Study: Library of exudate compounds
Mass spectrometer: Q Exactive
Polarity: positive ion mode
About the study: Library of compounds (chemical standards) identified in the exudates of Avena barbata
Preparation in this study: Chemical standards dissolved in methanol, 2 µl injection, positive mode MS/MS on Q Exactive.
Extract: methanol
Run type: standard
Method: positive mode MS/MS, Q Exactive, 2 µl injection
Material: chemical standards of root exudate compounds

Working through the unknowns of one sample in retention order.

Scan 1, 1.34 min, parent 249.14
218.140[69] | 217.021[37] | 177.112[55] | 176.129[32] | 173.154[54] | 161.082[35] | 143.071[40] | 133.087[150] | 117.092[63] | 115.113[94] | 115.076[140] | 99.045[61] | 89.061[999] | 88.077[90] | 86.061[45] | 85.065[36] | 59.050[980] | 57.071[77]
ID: Low-mass fragments fit 173.154 C10H21O2+, 88.077 C4H10NO+.

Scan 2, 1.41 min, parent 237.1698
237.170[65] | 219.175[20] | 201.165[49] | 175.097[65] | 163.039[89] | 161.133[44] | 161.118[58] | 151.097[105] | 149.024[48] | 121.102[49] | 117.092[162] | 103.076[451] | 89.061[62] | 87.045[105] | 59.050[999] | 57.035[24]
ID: Low-mass fragments fit 161.118 C8H17O3+, 151.097 C6H15O4+, 117.092 C6H13O2+, 103.076 C5H11O2+, 89.061 C4H9O2+.

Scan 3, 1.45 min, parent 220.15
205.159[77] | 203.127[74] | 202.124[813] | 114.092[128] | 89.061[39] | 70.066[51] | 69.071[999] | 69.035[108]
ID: Low-mass fragments fit 114.092 C6H12NO+, 70.066 C4H8N+.

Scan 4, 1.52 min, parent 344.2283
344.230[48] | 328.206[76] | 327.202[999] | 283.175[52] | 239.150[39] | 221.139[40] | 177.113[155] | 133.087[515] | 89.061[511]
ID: Low-mass fragments fit 133.087 C6H13O3+, 89.061 C4H9O2+.

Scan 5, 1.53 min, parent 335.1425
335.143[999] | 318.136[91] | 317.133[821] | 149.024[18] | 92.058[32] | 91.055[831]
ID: Low-mass fragments fit 91.055 C7H7+.

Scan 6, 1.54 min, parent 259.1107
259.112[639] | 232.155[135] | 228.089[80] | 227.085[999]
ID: Unknown.

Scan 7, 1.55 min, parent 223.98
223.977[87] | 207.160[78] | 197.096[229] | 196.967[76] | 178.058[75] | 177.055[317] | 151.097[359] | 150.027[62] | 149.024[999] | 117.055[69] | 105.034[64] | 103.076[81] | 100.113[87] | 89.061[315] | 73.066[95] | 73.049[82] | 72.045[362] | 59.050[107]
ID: Unassigned.

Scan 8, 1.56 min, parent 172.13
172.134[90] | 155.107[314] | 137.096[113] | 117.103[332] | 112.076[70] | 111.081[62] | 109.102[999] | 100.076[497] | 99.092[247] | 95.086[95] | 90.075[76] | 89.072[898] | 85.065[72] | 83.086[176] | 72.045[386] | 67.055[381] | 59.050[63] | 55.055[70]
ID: Not annotated.

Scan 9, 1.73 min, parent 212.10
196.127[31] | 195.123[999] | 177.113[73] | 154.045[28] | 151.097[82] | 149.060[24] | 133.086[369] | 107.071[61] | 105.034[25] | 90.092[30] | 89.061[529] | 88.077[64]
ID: Low-mass fragments fit 133.086 C6H13O3+, 107.071 C4H11O3+, 89.061 C4H9O2+, 88.077 C4H10NO+.

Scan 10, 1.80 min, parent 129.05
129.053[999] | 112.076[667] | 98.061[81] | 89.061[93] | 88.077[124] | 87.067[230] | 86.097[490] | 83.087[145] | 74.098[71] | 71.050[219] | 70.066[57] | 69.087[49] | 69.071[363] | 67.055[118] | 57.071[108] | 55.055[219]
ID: Not annotated.

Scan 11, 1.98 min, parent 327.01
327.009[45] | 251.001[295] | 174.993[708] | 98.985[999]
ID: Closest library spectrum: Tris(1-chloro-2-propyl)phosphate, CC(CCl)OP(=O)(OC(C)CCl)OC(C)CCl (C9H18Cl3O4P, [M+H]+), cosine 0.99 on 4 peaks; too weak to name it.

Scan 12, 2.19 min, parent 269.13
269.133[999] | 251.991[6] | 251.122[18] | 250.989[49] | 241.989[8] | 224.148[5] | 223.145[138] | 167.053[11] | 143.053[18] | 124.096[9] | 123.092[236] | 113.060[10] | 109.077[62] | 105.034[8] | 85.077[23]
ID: Low-mass fragments fit 123.092 C7H11N2+, 109.077 C6H9N2+, 85.077 C4H9N2+.

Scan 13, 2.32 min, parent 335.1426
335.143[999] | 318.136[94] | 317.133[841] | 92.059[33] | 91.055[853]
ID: Low-mass fragments fit 91.055 C7H7+.

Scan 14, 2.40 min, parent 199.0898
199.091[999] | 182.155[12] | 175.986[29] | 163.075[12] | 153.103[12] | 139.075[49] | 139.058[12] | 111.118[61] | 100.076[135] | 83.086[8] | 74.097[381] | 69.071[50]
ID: Low-mass fragments fit 111.118 C8H15+, 100.076 C5H10NO+, 69.071 C5H9+.

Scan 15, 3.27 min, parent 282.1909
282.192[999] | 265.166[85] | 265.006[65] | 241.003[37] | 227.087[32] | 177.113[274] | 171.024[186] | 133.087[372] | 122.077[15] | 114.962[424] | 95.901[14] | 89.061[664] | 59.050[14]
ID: Low-mass fragments fit 133.087 C6H13O3+, 89.061 C4H9O2+.
